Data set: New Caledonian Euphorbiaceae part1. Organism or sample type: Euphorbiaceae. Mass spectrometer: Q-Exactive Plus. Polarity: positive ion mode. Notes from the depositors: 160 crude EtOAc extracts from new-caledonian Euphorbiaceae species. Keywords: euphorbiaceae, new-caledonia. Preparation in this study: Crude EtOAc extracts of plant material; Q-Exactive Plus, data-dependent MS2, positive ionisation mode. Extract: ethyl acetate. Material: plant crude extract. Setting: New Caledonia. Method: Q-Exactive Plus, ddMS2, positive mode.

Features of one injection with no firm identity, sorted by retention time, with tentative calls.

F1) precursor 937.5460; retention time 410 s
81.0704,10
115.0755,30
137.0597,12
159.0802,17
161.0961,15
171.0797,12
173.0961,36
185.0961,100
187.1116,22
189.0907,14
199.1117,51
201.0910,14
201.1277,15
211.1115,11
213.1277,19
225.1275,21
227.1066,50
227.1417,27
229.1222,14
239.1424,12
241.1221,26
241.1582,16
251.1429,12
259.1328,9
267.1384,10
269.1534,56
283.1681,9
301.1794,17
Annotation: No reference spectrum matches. Formula: undetermined. Fragments with one fitting formula: 115.0755 C6H11O2+, 81.0704 C6H9+.

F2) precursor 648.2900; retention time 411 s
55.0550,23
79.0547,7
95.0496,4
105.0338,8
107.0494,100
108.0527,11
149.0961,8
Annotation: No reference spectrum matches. Formula: undetermined. Fragments with one fitting formula: 149.0961 C10H13O+, 107.0494 C7H7O+, 79.0547 C6H7+, 55.0550 C4H7+.

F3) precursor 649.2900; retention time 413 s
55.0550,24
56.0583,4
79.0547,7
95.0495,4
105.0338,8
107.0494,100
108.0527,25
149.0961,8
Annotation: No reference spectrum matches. Formula: undetermined. Fragments with one fitting formula: 149.0961 C10H13O+, 107.0494 C7H7O+, 79.0547 C6H7+, 55.0550 C4H7+.

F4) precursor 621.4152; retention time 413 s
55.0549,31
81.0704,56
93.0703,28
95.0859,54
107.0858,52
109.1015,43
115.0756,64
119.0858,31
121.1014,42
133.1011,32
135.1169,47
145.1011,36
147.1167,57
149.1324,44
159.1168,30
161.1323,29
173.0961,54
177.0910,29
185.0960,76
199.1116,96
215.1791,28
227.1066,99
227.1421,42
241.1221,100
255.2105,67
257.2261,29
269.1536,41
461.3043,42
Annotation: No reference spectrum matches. Formula: undetermined. Fragments with one fitting formula: 161.1323 C12H17+, 159.1168 C12H15+, 149.1324 C11H17+, 147.1167 C11H15+, 145.1011 C11H13+, 119.0858 C9H11+, 115.0756 C6H11O2+, 109.1015 C8H13+, 107.0858 C8H11+, 95.0859 C7H11+, 93.0703 C7H9+, 81.0704 C6H9+, 55.0549 C4H7+.

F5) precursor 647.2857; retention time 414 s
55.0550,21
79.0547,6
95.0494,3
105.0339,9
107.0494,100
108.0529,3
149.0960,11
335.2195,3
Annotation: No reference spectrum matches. Formula: undetermined. Fragments with one fitting formula: 107.0494 C7H7O+, 79.0547 C6H7+, 55.0550 C4H7+.

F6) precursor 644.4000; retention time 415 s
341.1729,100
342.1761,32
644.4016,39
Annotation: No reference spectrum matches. Formula: undetermined.

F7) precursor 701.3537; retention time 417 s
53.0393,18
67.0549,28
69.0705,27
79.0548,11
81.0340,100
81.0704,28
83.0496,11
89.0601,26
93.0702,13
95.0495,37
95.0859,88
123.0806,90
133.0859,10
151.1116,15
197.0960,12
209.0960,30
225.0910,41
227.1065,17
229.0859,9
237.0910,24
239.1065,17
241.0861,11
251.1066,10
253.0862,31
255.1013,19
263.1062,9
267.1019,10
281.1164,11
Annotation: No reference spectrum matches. Formula: undetermined. Fragments with one fitting formula: 123.0806 C8H11O+, 95.0859 C7H11+, 95.0495 C6H7O+, 93.0702 C7H9+, 89.0601 C4H9O2+, 83.0496 C5H7O+, 81.0704 C6H9+, 81.0340 C5H5O+, 79.0548 C6H7+, 69.0705 C5H9+, 67.0549 C5H7+, 53.0393 C4H5+. Possible markers: 89.0601 (polyethylene glycol unit).

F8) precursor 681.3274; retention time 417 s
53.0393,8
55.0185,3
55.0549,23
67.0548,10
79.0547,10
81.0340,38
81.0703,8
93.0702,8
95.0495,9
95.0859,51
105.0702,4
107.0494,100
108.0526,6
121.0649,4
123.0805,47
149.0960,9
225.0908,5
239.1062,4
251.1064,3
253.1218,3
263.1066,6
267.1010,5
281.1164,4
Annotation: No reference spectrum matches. Formula: undetermined. Fragments with one fitting formula: 123.0805 C8H11O+, 107.0494 C7H7O+, 95.0859 C7H11+, 95.0495 C6H7O+, 93.0702 C7H9+, 81.0703 C6H9+, 81.0340 C5H5O+, 79.0547 C6H7+, 67.0548 C5H7+, 55.0549 C4H7+, 53.0393 C4H5+.

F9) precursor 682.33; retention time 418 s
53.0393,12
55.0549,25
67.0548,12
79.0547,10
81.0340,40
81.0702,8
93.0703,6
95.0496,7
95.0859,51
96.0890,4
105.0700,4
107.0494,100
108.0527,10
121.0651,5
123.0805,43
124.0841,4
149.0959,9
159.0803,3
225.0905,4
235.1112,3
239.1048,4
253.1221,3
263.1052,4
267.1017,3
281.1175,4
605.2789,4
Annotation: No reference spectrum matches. Formula: undetermined. Fragments with one fitting formula: 123.0805 C8H11O+, 107.0494 C7H7O+, 95.0859 C7H11+, 95.0496 C6H7O+, 93.0703 C7H9+, 81.0702 C6H9+, 81.0340 C5H5O+, 79.0547 C6H7+, 67.0548 C5H7+, 55.0549 C4H7+, 53.0393 C4H5+.

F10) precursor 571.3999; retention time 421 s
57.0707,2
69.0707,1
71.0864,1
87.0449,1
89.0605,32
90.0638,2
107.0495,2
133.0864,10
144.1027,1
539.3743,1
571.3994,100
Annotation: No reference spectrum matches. Formula: undetermined. Fragments with one fitting formula: 107.0495 C7H7O+, 89.0605 C4H9O2+. Possible markers: 89.0605 (polyethylene glycol unit).

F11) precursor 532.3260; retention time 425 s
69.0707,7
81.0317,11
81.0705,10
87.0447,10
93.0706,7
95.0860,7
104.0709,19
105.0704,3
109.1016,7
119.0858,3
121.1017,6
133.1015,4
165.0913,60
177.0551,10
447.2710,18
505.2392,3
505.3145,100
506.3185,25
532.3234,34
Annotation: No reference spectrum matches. Formula: undetermined. Fragments with one fitting formula: 109.1016 C8H13+, 104.0709 C4H10NO2+, 95.0860 C7H11+, 93.0706 C7H9+, 87.0447 C4H7O2+, 81.0705 C6H9+, 69.0707 C5H9+.

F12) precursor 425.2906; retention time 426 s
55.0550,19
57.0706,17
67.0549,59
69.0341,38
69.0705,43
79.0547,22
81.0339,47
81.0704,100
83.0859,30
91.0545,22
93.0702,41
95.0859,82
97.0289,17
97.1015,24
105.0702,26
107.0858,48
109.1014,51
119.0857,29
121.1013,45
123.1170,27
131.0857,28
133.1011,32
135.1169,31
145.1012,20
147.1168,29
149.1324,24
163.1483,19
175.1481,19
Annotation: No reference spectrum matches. Formula: undetermined. Fragments with one fitting formula: 163.1483 C12H19+, 149.1324 C11H17+, 147.1168 C11H15+, 145.1012 C11H13+, 131.0857 C10H11+, 123.1170 C9H15+, 119.0857 C9H11+, 109.1014 C8H13+, 107.0858 C8H11+, 105.0702 C8H9+, 97.1015 C7H13+, 97.0289 C5H5O2+, 95.0859 C7H11+, 93.0702 C7H9+, 91.0545 C7H7+, 83.0859 C6H11+, 81.0704 C6H9+, 81.0339 C5H5O+, 79.0547 C6H7+, 69.0705 C5H9+, 69.0341 C4H5O+, 67.0549 C5H7+, 57.0706 C4H9+, 55.0550 C4H7+. Possible markers: 91.0545 (benzyl or tropylium).

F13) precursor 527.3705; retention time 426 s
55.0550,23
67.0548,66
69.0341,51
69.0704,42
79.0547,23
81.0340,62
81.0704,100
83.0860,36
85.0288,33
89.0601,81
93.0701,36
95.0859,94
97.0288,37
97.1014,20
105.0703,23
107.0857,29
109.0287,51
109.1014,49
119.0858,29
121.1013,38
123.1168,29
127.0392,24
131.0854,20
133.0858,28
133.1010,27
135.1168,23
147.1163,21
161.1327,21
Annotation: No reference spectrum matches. Formula: undetermined. Fragments with one fitting formula: 161.1327 C12H17+, 131.0854 C10H11+, 127.0392 C6H7O3+, 123.1168 C9H15+, 119.0858 C9H11+, 109.1014 C8H13+, 109.0287 C6H5O2+, 107.0857 C8H11+, 105.0703 C8H9+, 97.1014 C7H13+, 97.0288 C5H5O2+, 95.0859 C7H11+, 93.0701 C7H9+, 89.0601 C4H9O2+, 85.0288 C4H5O2+, 83.0860 C6H11+, 81.0704 C6H9+, 81.0340 C5H5O+, 79.0547 C6H7+, 69.0704 C5H9+, 69.0341 C4H5O+, 67.0548 C5H7+, 55.0550 C4H7+. Possible markers: 89.0601 (polyethylene glycol unit).

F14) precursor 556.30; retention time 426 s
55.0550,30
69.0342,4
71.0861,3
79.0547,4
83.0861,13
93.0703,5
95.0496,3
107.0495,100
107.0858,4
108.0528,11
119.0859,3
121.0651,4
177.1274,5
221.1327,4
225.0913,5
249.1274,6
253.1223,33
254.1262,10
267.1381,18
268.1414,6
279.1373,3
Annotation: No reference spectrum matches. Formula: undetermined. Fragments with one fitting formula: 107.0495 C7H7O+, 93.0703 C7H9+, 83.0861 C6H11+, 55.0550 C4H7+.

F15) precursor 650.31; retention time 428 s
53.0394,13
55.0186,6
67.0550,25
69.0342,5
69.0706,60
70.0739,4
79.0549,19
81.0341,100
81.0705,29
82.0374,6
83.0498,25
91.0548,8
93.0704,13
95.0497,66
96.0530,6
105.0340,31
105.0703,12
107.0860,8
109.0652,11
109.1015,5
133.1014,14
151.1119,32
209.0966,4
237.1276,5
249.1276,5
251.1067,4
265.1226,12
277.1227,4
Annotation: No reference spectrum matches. Formula: undetermined. Fragments with one fitting formula: 151.1119 C10H15O+, 109.1015 C8H13+, 109.0652 C7H9O+, 107.0860 C8H11+, 105.0703 C8H9+, 95.0497 C6H7O+, 93.0704 C7H9+, 91.0548 C7H7+, 83.0498 C5H7O+, 81.0705 C6H9+, 81.0341 C5H5O+, 79.0549 C6H7+, 69.0706 C5H9+, 69.0342 C4H5O+, 67.0550 C5H7+.

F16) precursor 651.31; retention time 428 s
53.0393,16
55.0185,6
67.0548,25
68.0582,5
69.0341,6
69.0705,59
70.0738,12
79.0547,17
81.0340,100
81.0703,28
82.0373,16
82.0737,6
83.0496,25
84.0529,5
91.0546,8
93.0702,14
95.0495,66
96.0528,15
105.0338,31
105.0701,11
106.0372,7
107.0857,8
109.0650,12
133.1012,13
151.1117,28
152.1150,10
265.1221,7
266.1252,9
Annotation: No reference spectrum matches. Formula: undetermined. Fragments with one fitting formula: 109.0650 C7H9O+, 107.0857 C8H11+, 105.0701 C8H9+, 95.0495 C6H7O+, 93.0702 C7H9+, 91.0546 C7H7+, 83.0496 C5H7O+, 81.0703 C6H9+, 81.0340 C5H5O+, 79.0547 C6H7+, 69.0705 C5H9+, 69.0341 C4H5O+, 67.0548 C5H7+, 55.0185 C3H3O+, 53.0393 C4H5+.

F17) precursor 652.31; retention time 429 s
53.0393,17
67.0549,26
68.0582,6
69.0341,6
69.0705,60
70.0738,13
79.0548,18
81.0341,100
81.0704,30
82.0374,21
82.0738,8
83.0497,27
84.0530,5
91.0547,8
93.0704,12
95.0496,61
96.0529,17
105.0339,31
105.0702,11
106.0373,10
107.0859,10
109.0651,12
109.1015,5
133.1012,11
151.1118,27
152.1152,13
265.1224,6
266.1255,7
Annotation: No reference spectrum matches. Formula: undetermined. Fragments with one fitting formula: 151.1118 C10H15O+, 109.1015 C8H13+, 109.0651 C7H9O+, 107.0859 C8H11+, 105.0702 C8H9+, 95.0496 C6H7O+, 93.0704 C7H9+, 91.0547 C7H7+, 83.0497 C5H7O+, 81.0704 C6H9+, 81.0341 C5H5O+, 79.0548 C6H7+, 69.0705 C5H9+, 69.0341 C4H5O+, 67.0549 C5H7+, 53.0393 C4H5+.

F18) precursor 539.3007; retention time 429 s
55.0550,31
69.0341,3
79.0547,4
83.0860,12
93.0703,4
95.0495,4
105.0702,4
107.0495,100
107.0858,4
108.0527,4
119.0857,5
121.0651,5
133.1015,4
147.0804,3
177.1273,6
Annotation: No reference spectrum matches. Formula: undetermined. Fragments with one fitting formula: 121.0651 C8H9O+, 107.0495 C7H7O+, 83.0860 C6H11+, 55.0550 C4H7+.

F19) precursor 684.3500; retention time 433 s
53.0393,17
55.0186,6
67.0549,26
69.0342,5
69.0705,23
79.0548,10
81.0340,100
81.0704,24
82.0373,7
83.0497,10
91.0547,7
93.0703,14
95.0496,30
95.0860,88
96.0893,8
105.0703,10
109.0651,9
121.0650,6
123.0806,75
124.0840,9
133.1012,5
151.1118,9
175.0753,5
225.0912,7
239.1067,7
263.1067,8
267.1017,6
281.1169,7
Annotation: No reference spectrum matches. Formula: undetermined. Fragments with one fitting formula: 151.1118 C10H15O+, 123.0806 C8H11O+, 121.0650 C8H9O+, 109.0651 C7H9O+, 105.0703 C8H9+, 95.0860 C7H11+, 95.0496 C6H7O+, 93.0703 C7H9+, 91.0547 C7H7+, 83.0497 C5H7O+, 81.0704 C6H9+, 81.0340 C5H5O+, 79.0548 C6H7+, 69.0705 C5H9+, 67.0549 C5H7+, 55.0186 C3H3O+, 53.0393 C4H5+.
